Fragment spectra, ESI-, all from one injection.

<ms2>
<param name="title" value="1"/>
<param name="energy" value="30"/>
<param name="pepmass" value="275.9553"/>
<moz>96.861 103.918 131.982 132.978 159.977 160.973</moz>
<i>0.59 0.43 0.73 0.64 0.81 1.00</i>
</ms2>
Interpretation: Likely inorganic or metal-containing ion. Confidence 0.80.

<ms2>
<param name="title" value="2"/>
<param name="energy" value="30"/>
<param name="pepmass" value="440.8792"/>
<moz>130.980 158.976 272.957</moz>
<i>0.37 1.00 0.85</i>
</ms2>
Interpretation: Likely inorganic or metal-containing ion. Confidence 0.80.

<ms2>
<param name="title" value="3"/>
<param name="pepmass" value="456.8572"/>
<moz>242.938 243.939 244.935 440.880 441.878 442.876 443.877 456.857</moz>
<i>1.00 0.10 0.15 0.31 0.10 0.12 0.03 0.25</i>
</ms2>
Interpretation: Likely inorganic or metal-containing ion. Confidence 0.80.
